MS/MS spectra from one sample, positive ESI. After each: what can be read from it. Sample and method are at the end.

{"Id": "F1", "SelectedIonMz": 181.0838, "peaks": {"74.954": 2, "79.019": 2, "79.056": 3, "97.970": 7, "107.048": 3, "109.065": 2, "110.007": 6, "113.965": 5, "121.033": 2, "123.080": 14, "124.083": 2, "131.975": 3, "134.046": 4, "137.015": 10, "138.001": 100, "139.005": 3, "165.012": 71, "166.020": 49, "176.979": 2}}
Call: Best ion formula, uncertain: C8H14NaO3+. Another ion of the same compound would help confirm this. Some main peaks are unassigned, so the spectrum may be mixed. RT = 0.6 min

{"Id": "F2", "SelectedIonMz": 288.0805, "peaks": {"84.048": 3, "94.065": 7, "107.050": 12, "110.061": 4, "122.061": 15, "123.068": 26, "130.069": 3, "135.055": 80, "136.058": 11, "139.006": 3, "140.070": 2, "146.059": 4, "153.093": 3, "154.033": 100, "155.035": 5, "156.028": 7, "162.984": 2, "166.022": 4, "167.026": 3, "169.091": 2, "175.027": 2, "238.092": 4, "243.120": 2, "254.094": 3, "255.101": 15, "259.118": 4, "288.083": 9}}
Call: Tentatively Cc1c(CSc2nc3ccc(O)cc3[nH]2)[nH]ccc1=O or a related isomer (C14H13N3O2S, [M+H]+). RT = 1.5 min.
Possible structures for C14H13N3O2S [M+H]+ (probability): 0.43 Cc1c(CSc2nc3ccc(O)cc3[nH]2)[nH]ccc1=O; 0.07 Cc1c(O)ccnc1CSc1nc2c(O)cccc2[nH]1 (in silico); 0.50 something else
Peak assignments: m/z 288.083 C14H14N3O2S+ (precursor); m/z 154.033 C7H8NOS+ (C7H6N2O lost); m/z 135.055 C7H7N2O+ (C7H7NOS lost); m/z 122.061 C7H8NO+ (C7H6N2OS lost); m/z 107.050 C7H7O+ (C7H7N3OS lost); m/z 94.065 C6H8N+ (C8H6N2O2S lost)

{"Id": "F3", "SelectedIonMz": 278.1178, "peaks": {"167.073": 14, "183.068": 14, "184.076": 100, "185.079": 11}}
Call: Formula: undetermined. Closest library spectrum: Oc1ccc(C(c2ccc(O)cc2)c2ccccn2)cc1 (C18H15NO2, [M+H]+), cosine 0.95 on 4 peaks; too weak to name it. RT = 3.1 min

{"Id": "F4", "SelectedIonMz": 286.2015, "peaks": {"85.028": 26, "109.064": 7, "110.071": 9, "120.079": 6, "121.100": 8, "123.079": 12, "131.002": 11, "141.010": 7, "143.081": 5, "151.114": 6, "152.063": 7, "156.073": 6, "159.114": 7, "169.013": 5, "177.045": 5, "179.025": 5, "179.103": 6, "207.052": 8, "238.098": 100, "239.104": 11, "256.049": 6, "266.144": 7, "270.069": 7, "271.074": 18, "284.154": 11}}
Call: Best ion formula, uncertain: C15H28NO4+. Some main peaks are unassigned, so the spectrum may be mixed. RT = 3.2 min

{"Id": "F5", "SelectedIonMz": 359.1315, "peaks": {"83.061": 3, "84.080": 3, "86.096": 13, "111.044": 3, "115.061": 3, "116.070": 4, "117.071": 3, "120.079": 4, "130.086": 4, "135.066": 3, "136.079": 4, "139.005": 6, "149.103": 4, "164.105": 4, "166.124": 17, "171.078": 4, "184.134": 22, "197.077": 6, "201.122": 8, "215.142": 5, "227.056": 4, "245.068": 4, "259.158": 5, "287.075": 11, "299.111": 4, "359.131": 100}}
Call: Mass differences fit C2H4O2 to 299.111, C6H10O5 to 197.077. Small ions: 116.070 C5H10NO2+, 86.096 C5H12N+, 84.080 C5H10N+, 83.061 C4H7N2+. Commonly read as 86.096 (leucine or isoleucine immonium), 84.080 (lysine or pipecolate immonium), though other structures fit. Formula: undetermined. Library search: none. RT = 3.2 min

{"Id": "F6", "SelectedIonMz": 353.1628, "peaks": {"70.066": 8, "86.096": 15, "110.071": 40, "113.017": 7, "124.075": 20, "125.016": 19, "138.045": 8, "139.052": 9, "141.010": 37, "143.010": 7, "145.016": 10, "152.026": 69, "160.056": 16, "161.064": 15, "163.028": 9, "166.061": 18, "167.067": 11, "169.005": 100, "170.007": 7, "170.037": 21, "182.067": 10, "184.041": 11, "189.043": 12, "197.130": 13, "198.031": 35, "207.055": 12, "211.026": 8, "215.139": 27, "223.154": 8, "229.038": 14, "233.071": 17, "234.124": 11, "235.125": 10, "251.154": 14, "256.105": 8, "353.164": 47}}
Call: Ranked ion formulas (unconfirmed): C16H22FN4O4+ (score 0.69, explains 100%). If right, neutral C16H21FN4O4, [M+H]+. If C16H22FN4O4+: main product ions: 235.125 C13H16FN2O+, 233.071 C12H10FN2O2+, 229.038 C7H6FN4O4+, 215.139 C10H19N2O3+, 211.026 C7H4FN4O3+, 198.031 C7H5FN3O3+, 160.056 C10H7FN+, 143.010 C4H3N2O4+, 141.010 C5H2FN2O2+, 138.045 C6H5FN3+, 125.016 C5H2FN2O+, 86.096 C5H12N+, 70.066 C4H8N+. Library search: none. RT = 3.5 min

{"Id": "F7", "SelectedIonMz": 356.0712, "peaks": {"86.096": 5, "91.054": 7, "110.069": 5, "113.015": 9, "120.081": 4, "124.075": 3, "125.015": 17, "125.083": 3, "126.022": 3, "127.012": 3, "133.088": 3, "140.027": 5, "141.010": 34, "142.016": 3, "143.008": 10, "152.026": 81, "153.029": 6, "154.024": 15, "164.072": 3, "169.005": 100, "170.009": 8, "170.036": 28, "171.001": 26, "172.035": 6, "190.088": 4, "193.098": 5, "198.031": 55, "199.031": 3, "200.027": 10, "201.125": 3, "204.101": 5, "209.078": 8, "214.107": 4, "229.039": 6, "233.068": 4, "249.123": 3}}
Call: Best ion formula, uncertain: C16H19ClNO4S+. RT = 3.6 min.
Peak assignments: m/z 204.101 C12H14NO2+ (C4H5ClO2S lost); m/z 198.031 C9H9ClNO2+ (C7H10O2S lost); m/z 170.036 C8H9ClNO+ (C8H10O3S lost); m/z 169.005 C8H6ClO2+ (C8H13NO2S lost); m/z 152.026 C8H7ClN+; m/z 141.010 C7H6ClO+; m/z 140.027 C7H7ClN+; m/z 125.015 C7H6Cl+; m/z 113.015 C6H6Cl+; m/z 91.054 C7H7+; m/z 86.096 C5H12N+

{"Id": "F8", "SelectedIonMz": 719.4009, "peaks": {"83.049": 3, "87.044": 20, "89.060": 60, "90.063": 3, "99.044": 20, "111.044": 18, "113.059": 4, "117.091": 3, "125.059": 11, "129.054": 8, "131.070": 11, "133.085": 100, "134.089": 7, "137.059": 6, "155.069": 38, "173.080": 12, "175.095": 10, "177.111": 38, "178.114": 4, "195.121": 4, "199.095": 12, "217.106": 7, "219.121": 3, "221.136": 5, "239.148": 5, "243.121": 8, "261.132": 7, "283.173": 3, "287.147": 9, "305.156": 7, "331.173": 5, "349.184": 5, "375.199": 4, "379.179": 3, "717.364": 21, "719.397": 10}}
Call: Small ions: 89.060 C4H9O2+, 87.044 C4H7O2+. Commonly read as 89.060 (polyethylene glycol unit), though other structures fit. Ranked ion formulas (unconfirmed): C39H59O12+ (score 0.14, explains 91%). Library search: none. RT = 4.0 min

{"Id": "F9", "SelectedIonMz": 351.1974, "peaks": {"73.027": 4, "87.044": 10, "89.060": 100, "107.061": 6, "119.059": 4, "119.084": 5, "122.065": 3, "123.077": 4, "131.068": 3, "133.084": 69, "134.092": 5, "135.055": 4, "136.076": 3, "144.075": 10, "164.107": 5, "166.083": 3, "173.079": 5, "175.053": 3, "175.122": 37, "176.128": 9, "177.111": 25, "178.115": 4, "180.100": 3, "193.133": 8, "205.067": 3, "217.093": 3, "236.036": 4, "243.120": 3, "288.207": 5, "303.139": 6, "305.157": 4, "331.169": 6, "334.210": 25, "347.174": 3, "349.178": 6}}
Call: Small ions: 144.075 C5H10N3O2+, 89.060 C4H9O2+, 87.044 C4H7O2+. Commonly read as 89.060 (polyethylene glycol unit), though other structures fit. Formula: undetermined. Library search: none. RT = 4.1 min

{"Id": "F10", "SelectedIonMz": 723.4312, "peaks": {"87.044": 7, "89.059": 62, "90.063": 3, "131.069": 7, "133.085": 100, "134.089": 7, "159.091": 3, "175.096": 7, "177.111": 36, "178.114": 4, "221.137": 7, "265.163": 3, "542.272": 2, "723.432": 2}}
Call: Tentatively HO-PEG16-OH, OCCOCCOCCOCCOCCOCCOCCOCCOCCOCCOCCOCCOCCOCCOCCOCCO (C32H66O17, [M+H]+). RT = 4.1 min.
Possible structures for C32H66O17 [M+H]+ (probability): 0.69 HO-PEG16-OH, OCCOCCOCCOCCOCCOCCOCCOCCOCCOCCOCCOCCOCCOCCOCCOCCO; 0.31 something else
Peak assignments: m/z 723.432 C32H67O17+ (precursor); m/z 221.137 C10H21O5+; m/z 177.111 C8H17O4+; m/z 175.096 C8H15O4+; m/z 133.085 C6H13O3+; m/z 131.069 C6H11O3+; m/z 89.059 C4H9O2+; m/z 87.044 C4H7O2+

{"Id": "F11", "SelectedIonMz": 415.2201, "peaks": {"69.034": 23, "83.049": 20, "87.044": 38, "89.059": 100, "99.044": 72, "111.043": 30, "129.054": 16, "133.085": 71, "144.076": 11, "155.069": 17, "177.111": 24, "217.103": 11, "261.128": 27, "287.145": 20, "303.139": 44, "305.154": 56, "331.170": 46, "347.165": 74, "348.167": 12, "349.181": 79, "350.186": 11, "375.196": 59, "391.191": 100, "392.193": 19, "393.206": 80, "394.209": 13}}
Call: Small ions: 89.059 C4H9O2+, 87.044 C4H7O2+. Commonly read as 89.059 (polyethylene glycol unit), though other structures fit. Formula: undetermined. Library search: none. RT = 4.1 min

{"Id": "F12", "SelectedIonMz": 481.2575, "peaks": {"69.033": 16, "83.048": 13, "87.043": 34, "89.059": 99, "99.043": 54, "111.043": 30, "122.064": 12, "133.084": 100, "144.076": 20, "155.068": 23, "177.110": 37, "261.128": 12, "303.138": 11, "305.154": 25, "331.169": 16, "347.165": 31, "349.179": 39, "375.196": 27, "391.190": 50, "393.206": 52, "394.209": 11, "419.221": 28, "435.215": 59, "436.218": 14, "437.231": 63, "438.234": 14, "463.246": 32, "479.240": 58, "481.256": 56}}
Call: Mass differences fit H2O to 463.246, C2H6O to 435.215. Small ions: 89.059 C4H9O2+, 87.043 C4H7O2+. Commonly read as 89.059 (polyethylene glycol unit), though other structures fit. Formula: undetermined. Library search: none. RT = 4.3 min

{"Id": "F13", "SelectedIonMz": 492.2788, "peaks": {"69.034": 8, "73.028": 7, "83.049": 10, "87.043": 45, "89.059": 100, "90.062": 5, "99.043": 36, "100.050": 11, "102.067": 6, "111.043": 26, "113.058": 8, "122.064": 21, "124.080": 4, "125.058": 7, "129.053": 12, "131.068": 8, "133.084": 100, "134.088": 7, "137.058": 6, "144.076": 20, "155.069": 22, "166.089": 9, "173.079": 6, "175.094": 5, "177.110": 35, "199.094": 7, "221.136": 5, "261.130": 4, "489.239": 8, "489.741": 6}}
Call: Small ions: 89.059 C4H9O2+, 87.043 C4H7O2+, 73.028 C3H5O2+. Commonly read as 89.059 (polyethylene glycol unit), though other structures fit. Formula: undetermined. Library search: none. RT = 4.4 min

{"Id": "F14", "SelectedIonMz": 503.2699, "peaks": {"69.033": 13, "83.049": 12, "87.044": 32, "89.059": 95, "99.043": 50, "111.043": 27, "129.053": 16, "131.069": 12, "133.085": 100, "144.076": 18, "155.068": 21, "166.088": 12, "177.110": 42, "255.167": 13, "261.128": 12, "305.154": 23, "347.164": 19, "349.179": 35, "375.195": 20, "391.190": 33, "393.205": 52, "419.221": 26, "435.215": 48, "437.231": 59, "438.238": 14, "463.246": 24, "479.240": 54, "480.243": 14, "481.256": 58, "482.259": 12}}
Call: Small ions: 89.059 C4H9O2+, 87.044 C4H7O2+. Commonly read as 89.059 (polyethylene glycol unit), though other structures fit. Formula: undetermined. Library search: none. RT = 4.4 min

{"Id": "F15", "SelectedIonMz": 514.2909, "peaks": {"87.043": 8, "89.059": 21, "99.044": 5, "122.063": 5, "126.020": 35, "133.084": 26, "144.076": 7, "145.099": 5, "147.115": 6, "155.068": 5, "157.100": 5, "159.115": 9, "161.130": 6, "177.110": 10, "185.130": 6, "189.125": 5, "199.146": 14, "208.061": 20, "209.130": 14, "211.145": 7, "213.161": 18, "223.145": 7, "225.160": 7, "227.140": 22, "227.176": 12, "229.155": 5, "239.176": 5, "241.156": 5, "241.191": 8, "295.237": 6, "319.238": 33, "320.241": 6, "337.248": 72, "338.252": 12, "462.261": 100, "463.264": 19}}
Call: Small ions: 89.059 C4H9O2+, 87.043 C4H7O2+. Commonly read as 89.059 (polyethylene glycol unit), though other structures fit. Formula: undetermined. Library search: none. RT = 4.4 min

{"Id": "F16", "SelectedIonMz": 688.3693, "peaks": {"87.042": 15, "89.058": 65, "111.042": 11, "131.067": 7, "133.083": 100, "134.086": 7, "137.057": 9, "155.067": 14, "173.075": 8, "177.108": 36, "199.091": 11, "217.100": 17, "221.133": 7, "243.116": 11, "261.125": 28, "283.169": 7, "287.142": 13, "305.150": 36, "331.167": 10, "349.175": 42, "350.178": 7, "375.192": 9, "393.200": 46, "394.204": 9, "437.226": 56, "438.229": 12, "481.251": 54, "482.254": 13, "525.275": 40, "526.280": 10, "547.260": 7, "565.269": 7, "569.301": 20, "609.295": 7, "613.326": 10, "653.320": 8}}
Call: Small ions: 89.058 C4H9O2+, 87.042 C4H7O2+. Commonly read as 89.058 (polyethylene glycol unit), though other structures fit. Formula: undetermined. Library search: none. RT = 4.5 min

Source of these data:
Organism or sample type: Homo sapiens
Mass spectrometer: maXis
Preparation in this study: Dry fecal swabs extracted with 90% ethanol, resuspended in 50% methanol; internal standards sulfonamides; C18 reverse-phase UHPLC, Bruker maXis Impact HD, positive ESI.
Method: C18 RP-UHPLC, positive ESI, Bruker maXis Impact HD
Material: feces (swab extract)
Extract: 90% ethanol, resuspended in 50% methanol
Project: feeding study
Repository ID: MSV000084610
